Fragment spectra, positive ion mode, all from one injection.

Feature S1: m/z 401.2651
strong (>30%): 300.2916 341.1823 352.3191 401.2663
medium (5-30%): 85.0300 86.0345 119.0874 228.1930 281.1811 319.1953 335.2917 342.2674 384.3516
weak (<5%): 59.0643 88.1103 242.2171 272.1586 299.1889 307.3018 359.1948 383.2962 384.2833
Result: Ion formula probably C20H42KO5+. Another ion of the same compound would help confirm this. Observed at 111 s.

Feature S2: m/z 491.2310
strong (>30%): 229.0025 [C5H11O6P2+] 435.1693 [C19H33O7P2+]
medium (5-30%): 165.0296 183.0412 211.1272 379.1079 [C15H25O7P2+] 491.2331 [C23H41O7P2+ precursor]
weak (<5%): 117.0081 147.0188 239.1627 303.2330 [C20H31O2+]
Result: Ion formula probably C23H41O7P2+. Estimated probability 0.59. Observed at 113 s.

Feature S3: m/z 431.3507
strong (>30%): 395.3332 [C28H43O+] 413.3413 [C28H45O2+]
medium (5-30%): 59.0610 123.1220 325.2096 387.3162 403.3564 [C27H47O2+]
Result: Ion formula probably C28H47O3+. Estimated probability 0.83. Observed at 115 s.

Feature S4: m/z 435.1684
strong (>30%): 229.0029 [C5H11O6P2+] 435.1701 [C19H33O7P2+ precursor]
medium (5-30%): 117.0127 165.0293 183.0396
weak (<5%): 83.0507 129.0096 147.0168 147.0275 147.0806 [C10H11O+] 215.0900 237.0643 [C5H19O6P2+] 334.1646 375.1951 379.0960
Result: Likely formula C19H32O7P2 ([M+H]+, ion C19H33O7P2+). This scan alone may not settle the call. Estimated probability 0.72. Observed at 118 s.
Possible structures for C19H32O7P2 [M+H]+ (probability): CC(C)(C)c1ccc(OP2OCC(CO)(COP(O)O)CO2)c(C(C)(C)C)c1 (in silico) 13% | something else 87%

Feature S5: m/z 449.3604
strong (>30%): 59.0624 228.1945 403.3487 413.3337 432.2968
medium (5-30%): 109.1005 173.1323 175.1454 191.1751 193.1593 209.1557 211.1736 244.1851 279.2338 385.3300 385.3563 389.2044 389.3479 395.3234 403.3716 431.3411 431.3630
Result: By mass alone: 173.1323 C13H17+, 109.1005 C8H13+. Observed at 120 s.

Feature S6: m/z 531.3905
strong (>30%): 531.3870 [C27H56NaO8+ precursor]
medium (5-30%): 119.0858 [C9H11+]
weak (<5%): 133.0649 [C9H9O+] 235.1521 263.1270 307.1162 397.1954 411.1845 529.7072
Result: Ion formula probably C27H56NaO8+. Another ion of the same compound would help confirm this. Estimated probability 0.73. Observed at 121 s.

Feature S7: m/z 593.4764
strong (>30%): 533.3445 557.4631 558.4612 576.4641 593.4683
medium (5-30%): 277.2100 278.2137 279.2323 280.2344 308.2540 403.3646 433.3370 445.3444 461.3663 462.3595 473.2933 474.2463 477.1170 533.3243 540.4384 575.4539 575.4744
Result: Ion formula probably C36H65O6+. Observed at 122 s.

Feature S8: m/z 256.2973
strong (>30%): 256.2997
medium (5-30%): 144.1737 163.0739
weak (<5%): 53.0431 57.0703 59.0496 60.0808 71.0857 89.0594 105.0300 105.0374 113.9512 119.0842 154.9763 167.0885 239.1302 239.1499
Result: By mass alone: 144.1737 C9H22N+. Observed at 128 s.

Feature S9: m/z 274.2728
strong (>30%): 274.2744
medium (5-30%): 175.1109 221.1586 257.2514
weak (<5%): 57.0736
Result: Ion formula probably C16H36NO2+. Observed at 133 s.

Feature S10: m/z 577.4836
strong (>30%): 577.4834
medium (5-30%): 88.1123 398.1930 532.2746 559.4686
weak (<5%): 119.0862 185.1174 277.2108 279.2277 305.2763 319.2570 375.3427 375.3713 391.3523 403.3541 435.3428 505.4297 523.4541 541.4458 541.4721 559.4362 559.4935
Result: Ion formula probably C36H65O5+. Observed at 134 s.

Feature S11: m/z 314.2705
strong (>30%): 268.2634 [C17H34NO+] 297.2777 314.2661 [C18H36NO3+ precursor]
medium (5-30%): 147.1185 296.1979
weak (<5%): 91.0542 119.0865 [C9H11+] 149.0268 240.2747
Result: Likely formula C18H35NO3 ([M+H]+, ion C18H36NO3+). Estimated probability 0.81. Observed at 135 s.

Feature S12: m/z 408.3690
strong (>30%): 195.1222 [C8H19O5+] 391.3408 [C22H47O5+] 408.3684 [C22H50NO5+ precursor]
medium (5-30%): 89.0602 133.0861 149.0227
weak (<5%): 151.0952 177.1115
Result: [M+NH4]+ of C22H46O5; a weak lead is 2-[2-[2-(2-tetradecoxyethoxy)ethoxy]ethoxy]ethanol, CCCCCCCCCCCCCCOCCOCCOCCOCCO or something close to it. Estimated probability 0.51. Observed at 156 s.
Possible structures for C22H46O5 [M+NH4]+ (probability): 2-[2-[2-(2-tetradecoxyethoxy)ethoxy]ethoxy]ethanol, CCCCCCCCCCCCCCOCCOCCOCCOCCO 51% | something else 49%

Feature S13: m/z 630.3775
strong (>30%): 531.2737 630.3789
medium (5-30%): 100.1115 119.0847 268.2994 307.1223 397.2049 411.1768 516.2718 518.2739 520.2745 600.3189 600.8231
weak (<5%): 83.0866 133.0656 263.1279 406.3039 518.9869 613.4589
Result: By mass alone: 119.0847 C9H11+, 100.1115 C6H14N+. Observed at 168 s.

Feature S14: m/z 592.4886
strong (>30%): 557.4557 [C36H61O4+] 575.4658 [C36H63O5+]
medium (5-30%): 279.2324 [C18H31O2+] 377.0933 389.3418 [C26H45O2+] 403.3542 [C27H47O2+] 433.1557 475.3845 521.4309 531.2700 539.4462 [C36H59O3+]
weak (<5%): 277.2199 291.2285 321.0262 459.3884
Result: Likely formula C36H62O5 ([M+NH4]+, ion C36H66NO5+). Estimated probability 0.83. Observed at 169 s.

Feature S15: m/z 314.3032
strong (>30%): 286.3087 [C18H40NO+] 296.2939 [C19H38NO+] 314.3044 [C19H40NO2+ precursor]
medium (5-30%): 297.2779 [C19H37O2+]
weak (<5%): 150.0308 268.3000 [C18H38N+] 268.3112
Result: [M+H]+ of C19H39NO2; a weak lead is Heptadecanoyl Ethanolamide, CCCCCCCCCCCCCCCCC(=O)NCCO or something close to it. Estimated probability 0.63. Observed at 173 s.

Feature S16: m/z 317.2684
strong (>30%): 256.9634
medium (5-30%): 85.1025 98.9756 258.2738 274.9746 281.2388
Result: Likely formula C18H36O4 ([M+H]+, ion C18H37O4+). Some main peaks are unassigned, so the spectrum may be mixed. Observed at 174 s.

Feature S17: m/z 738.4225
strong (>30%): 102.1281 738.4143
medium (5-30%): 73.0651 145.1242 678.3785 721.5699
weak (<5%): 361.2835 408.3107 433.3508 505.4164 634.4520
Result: By mass alone: 102.1281 C6H16N+, 73.0651 C4H9O+. Observed at 175 s.

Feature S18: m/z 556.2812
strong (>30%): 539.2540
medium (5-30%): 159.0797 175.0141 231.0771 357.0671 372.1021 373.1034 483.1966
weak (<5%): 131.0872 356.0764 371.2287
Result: Neutral losses: NH3 to 539.2540. Candidate ion formulas, none certain: C31H37F3N3O3+ 0.13. Observed at 180 s.

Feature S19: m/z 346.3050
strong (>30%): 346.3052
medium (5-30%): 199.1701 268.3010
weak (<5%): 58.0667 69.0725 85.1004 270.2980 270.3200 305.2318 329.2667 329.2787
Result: By mass alone: 85.1004 C6H13+. Candidate ion formulas, none certain: C18H40N3O3+ 0.49. Observed at 182 s.

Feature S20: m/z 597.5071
strong (>30%): 281.2487 [C18H33O2+] 317.2694 [C18H37O4+] 455.1313 526.4699 537.2809 562.4669 562.4976 [C36H66O4+•] 579.4985 [C36H67O5+] 580.5089
medium (5-30%): 59.0641 185.1519 212.1176 219.1748 [C15H23O+] 269.1409 293.2467 [C19H33O2+] 299.2630 301.2165 [C20H29O2+] 319.2245 [C20H31O3+] 544.4844 [C36H64O3+•] 561.4534 561.4792 580.4757
Result: Ion formula C36H69O6+; adduct and structure open. Another ion of the same compound would help confirm this. Estimated probability 0.93. Observed at 183 s.

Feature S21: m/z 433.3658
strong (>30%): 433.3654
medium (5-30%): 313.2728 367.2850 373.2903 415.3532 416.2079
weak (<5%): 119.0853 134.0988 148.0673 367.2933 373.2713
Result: Neutral losses: H2O to 415.3532. By mass alone: 119.0853 C9H11+. Observed at 190 s.

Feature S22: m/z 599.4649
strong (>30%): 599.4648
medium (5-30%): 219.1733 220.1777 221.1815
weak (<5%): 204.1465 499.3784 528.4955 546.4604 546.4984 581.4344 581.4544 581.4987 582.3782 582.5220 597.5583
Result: Ion formula probably C36H64NaO5+. Another ion of the same compound would help confirm this. Observed at 191 s.

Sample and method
Organism or sample type: Homo sapiens
Material: plasma
Clinical group: control
Dataset: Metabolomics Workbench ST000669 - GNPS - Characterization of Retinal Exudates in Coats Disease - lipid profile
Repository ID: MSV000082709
